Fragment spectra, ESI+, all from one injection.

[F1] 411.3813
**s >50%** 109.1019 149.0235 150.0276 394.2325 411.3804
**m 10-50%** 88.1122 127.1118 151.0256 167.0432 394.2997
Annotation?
Low-mass fragments fit 109.1019 C8H13+, 88.1122 C5H14N+. Elutes at 4.6 min.

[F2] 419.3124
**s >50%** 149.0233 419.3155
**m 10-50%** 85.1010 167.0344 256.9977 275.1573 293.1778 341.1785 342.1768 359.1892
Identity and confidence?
Tentatively Diisononyl phthalate, CC(C)CCCCCCOC(=O)c1ccccc1C(=O)OCCCCCCC(C)C or a related isomer (C26H42O4, [M+H]+). Confidence 0.61. Elutes at 5.0 min.
Candidates for C26H42O4 [M+H]+, with the chance of each: Diisononyl phthalate, CC(C)CCCCCCOC(=O)c1ccccc1C(=O)OCCCCCCC(C)C: 39% | Bis(3,5,5-trimethylhexyl) phthalate, CC(CCOC(=O)c1ccccc1C(=O)OCCC(C)CC(C)(C)C)CC(C)(C)C: 9% | Dinonyl phthalate, CCCCCCCCCOC(=O)c1ccccc1C(=O)OCCCCCCCCC: 4% | bis(3,4,4-trimethylhexyl) benzene-1,2-dicarboxylate, CCC(C)(C)C(C)CCOC(=O)c1ccccc1C(=O)OCCC(C)C(C)(C)CC: 3% | bis(4,5,5-trimethylhexyl) benzene-1,2-dicarboxylate, CC(CCCOC(=O)c1ccccc1C(=O)OCCCC(C)C(C)(C)C)C(C)(C)C: 3% | none of these: 42%

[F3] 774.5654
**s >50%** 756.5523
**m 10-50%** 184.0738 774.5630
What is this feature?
Fragment formulas: 756.5523 C42H79NO8P+, 184.0738 C5H15NO4P+. Probably PC 34:2;O, C42H80NO9P, as [M+H]+. Confidence 0.75. Elutes at 4.4 min.

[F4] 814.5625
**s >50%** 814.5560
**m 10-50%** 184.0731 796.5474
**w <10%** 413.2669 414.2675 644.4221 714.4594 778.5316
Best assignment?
Ion formula probably C44H81NO10P+. Confidence 0.83. Elutes at 3.8 min.

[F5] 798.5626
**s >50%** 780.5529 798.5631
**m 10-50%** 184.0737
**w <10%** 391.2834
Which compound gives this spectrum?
Ion C44H81NO9P+, likely [M+H]+ of C44H80NO9P; structure open. Confidence 0.83. Elutes at 4.9 min.

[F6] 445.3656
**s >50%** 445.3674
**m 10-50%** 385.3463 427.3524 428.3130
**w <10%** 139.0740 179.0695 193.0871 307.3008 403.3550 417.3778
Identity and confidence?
Ion formula probably C29H49O3+. This scan alone may not settle the call. Elutes at 5.0 min.

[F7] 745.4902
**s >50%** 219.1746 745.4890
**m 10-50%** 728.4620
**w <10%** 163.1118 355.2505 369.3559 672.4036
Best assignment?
[M+NH4]+ of C44H61N3O6; best candidate, uncertain: CC(C)(C)c1cc(Cn2c(=O)n(Cc3cc(C(C)(C)C)c(O)c(C(C)(C)C)c3)c(=O)n(Cc3cc(C(C)(C)C)c(O)c(C(C)(C)C)c3)c2=O)ccc1O. Class: Benzene and substituted derivatives. Confidence 0.67. Elutes at 4.3 min.
Candidates for C44H61N3O6 [M+NH4]+, with the chance of each: CC(C)(C)c1cc(Cn2c(=O)n(Cc3cc(C(C)(C)C)c(O)c(C(C)(C)C)c3)c(=O)n(Cc3cc(C(C)(C)C)c(O)c(C(C)(C)C)c3)c2=O)ccc1O: 67% | none of these: 33%

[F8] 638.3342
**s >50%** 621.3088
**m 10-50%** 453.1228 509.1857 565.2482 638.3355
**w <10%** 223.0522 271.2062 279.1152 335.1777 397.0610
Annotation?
Ion formula probably C33H54NO7P2+. Confidence 0.59. Elutes at 4.9 min.
Candidates for C33H50O7P2 [M+NH4]+, with the chance of each: CC(C)(C)c1ccc(OP2OCC3(CO2)COP(=O)(Oc2ccc(C(C)(C)C)cc2C(C)(C)C)OC3)c(C(C)(C)C)c1: 39% | none of these: 61%

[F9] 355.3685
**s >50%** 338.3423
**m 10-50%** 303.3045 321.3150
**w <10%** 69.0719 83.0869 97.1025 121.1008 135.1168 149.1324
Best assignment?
Ion formula probably C22H47N2O+. Confidence 0.81. Elutes at 4.6 min.

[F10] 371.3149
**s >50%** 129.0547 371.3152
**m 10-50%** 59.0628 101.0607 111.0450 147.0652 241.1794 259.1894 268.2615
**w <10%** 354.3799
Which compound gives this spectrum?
Assigned ions: 259.1894 C14H27O4+, 147.0652 C6H11O4+, 129.0547 C6H9O3+, 111.0450 C6H7O2+. [M+H]+ of C22H42O4; best candidate, uncertain: Di(2-ethylhexyl) adipate, CCCCC(CC)COC(=O)CCCCC(=O)OCC(CC)CCCC. Confidence 0.55. Elutes at 4.3 min.
Candidates for C22H42O4 [M+H]+, with the chance of each: Di(2-ethylhexyl) adipate, CCCCC(CC)COC(=O)CCCCC(=O)OCC(CC)CCCC: 55% | Dioctyl adipate, CCCCCCCCOC(=O)CCCCC(=O)OCCCCCCCC: 12% | bis(6-methylheptyl) hexanedioate, CC(C)CCCCCOC(=O)CCCCC(=O)OCCCCCC(C)C: 4% | none of these: 29%

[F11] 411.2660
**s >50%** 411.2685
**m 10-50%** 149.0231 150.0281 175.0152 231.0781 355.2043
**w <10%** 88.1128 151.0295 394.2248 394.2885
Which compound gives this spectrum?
Neutral losses: C4H8 to 355.2043. Low-mass fragments fit 88.1128 C5H14N+. Elutes at 4.1 min.

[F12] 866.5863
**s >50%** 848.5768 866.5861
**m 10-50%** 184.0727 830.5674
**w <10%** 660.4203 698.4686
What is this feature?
Assigned ions: 848.5768 C48H83NO9P+, 830.5674 C48H81NO8P+, 660.4203 C34H63NO9P+, 184.0727 C5H15NO4P+. Tentatively the lipid PC 40:6;O2 (C48H84NO10P, [M+H]+). Confidence 0.59. Elutes at 4.3 min.

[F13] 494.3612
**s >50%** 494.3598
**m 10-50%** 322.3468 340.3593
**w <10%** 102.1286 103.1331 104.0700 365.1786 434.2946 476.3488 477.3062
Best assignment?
Probably LPE O-20:1, C25H52NO6P, as [M+H]+. Confidence 0.87. Elutes at 3.9 min.

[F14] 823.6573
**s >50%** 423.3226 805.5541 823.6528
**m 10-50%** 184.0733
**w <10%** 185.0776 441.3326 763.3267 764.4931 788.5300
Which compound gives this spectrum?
Ion formula probably C54H88NaO4+. Confidence 0.76. Elutes at 3.9 min.

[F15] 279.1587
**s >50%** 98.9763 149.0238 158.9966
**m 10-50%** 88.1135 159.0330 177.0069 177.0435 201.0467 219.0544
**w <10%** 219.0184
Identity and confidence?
Probably not a sample metabolite as such: calcium adduct ion, CaC10H27N2O4+. Confidence 0.73. Elutes at 5.0 min.

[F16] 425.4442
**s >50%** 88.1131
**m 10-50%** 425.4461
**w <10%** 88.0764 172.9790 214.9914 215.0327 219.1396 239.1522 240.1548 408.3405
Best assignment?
Low-mass fragments fit 88.1131 C5H14N+, 88.0764 C4H10NO+. Elutes at 4.6 min.

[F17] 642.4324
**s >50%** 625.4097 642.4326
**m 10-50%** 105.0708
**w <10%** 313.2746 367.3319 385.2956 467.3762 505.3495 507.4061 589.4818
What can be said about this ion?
Ion formula probably C38H60NO7+. Confidence 0.51. Elutes at 5.0 min.
Candidates for C38H56O7 [M+NH4]+, with the chance of each: CCCCCCCCCCCCCCCC(=O)OCC(O)C1OC(c2ccc(C)cc2)OC2COC(c3ccc(C)cc3)OC21 (in silico): 10% | none of these: 90%

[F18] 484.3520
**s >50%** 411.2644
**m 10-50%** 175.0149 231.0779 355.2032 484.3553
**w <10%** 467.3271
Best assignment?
Ranked ion formulas (unconfirmed): C29H46N3O3+, score 0.63. The first would be C29H45N3O3 as [M+H]+. If C29H46N3O3+: peaks explained: 411.2644 C25H35N2O3+, 355.2032 C21H27N2O3+, 231.0779 C12H11N2O3+. Elutes at 4.1 min.

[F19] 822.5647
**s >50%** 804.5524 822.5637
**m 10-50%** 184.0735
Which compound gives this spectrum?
Probably PC 38:6;O, C46H80NO9P, as [M+H]+. Confidence 0.82. Elutes at 4.4 min.

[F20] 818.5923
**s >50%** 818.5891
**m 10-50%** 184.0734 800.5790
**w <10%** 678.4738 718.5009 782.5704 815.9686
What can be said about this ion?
Ion C44H85NO10P+, likely [M+H]+ of C44H84NO10P; structure open. Confidence 0.80. Elutes at 4.5 min.

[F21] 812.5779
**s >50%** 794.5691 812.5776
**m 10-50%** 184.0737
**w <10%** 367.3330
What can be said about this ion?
Ion formula probably C45H83NO9P+. Elutes at 5.0 min.

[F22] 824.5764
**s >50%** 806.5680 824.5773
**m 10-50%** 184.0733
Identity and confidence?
Ion formula probably C46H83NO9P+. Confidence 0.59. Elutes at 4.7 min.

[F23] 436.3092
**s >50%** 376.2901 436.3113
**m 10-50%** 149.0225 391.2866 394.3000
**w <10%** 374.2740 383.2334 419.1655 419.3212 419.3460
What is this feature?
Neutral losses: C2H2O to 394.3000, C2H4O2 to 376.2901. Elutes at 4.6 min.

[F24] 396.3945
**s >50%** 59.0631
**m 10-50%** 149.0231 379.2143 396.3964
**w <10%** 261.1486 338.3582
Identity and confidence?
Ion formula probably C24H50N3O+. Another ion of the same compound would help confirm this. Some main peaks are unassigned, so the spectrum may be mixed. Elutes at 4.6 min.

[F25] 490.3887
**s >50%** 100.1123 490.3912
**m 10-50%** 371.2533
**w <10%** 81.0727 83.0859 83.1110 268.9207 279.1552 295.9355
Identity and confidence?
Fragment formulas: 100.1123 C6H14N+, 83.0859 C6H11+. Ion formula probably C30H52NO4+. Confidence 0.75. Elutes at 5.0 min.

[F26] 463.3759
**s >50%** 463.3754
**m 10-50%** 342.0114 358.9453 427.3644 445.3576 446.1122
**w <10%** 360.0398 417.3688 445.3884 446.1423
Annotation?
No annotation. Elutes at 5.1 min.

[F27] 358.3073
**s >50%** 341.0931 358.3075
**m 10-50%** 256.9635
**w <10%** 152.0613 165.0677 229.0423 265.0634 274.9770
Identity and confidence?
The ion is C22H41NNaO+. Another ion of the same compound would help confirm this. Some main peaks are unassigned, so the spectrum may be mixed. Elutes at 3.9 min.

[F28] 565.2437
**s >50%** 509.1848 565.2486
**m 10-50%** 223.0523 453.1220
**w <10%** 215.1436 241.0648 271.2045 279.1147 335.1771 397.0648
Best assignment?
Assigned ions: 509.1848 C25H35O7P2+, 453.1220 C21H27O7P2+. Ion formula probably C29H43O7P2+. Confidence 0.58. Elutes at 4.8 min.

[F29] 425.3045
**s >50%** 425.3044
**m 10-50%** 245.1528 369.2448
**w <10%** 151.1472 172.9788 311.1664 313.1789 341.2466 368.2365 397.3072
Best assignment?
Ion formula probably C28H41O3+. This scan alone may not settle the call. Confidence 0.89. Elutes at 4.3 min.

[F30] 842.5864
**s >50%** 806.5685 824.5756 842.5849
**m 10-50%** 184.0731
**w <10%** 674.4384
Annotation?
Neutral losses: H2O to 824.5756, 2 H2O to 806.5685. Elutes at 4.3 min.

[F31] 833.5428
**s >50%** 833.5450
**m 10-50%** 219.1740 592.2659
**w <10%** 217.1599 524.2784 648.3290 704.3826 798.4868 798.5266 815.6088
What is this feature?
Ion formula probably C44H79N2NaO9P+. Another ion of the same compound would help confirm this. Confidence 0.62. Elutes at 4.7 min.

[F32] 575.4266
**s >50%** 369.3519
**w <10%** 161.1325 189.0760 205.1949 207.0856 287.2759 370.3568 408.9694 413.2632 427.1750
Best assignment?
Ion C35H59O6+, likely [M+H]+ of C35H58O6; structure open. Confidence 0.75. Elutes at 4.1 min.
Candidates for C35H58O6 [M+H]+, with the chance of each: CC(C)CCCC(C)C1CCC2C3CC=C4CC(OC(=O)CCC(=O)OCCOCCO)CCC4(C)C3CCC12C: 23% | COCCOC(=O)C(CCO)C(=O)OC1CCC2(C)C(=CCC3C2CCC2(C)C(C(C)CCCC(C)C)CCC32)C1: 17% | CC(C)CCCC(C)C1CCC2C3CC=C4CC(OC(=O)OCC5CC(O)CC(O)C5O)CCC4(C)C3CCC12C: 6% | CC(C)CCCC(C)C1CCC2C3CC=C4CC(C(CCOCCO)(CC(=O)O)C(=O)O)CCC4(C)C3CCC12C: 5% | none of these: 49%

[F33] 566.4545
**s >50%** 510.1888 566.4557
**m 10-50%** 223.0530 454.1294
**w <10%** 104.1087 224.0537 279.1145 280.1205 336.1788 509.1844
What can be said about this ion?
Ion formula probably C30H65NO6P+. Elutes at 4.7 min.

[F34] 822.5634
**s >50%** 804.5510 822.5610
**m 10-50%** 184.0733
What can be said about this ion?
Fragment formulas: 804.5510 C46H79NO8P+, 184.0733 C5H15NO4P+. Probably PC 38:6;O, C46H80NO9P, as [M+H]+. Confidence 0.83. Elutes at 4.6 min.

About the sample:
Organism: Rattus norvegicus
Feeding state: Fed
Treatment: ad libitum feeding
Method: reversed phase LC-QTOF
Time: 52 weeks of diet
Material: plasma
Genotype: low capacity runner
Data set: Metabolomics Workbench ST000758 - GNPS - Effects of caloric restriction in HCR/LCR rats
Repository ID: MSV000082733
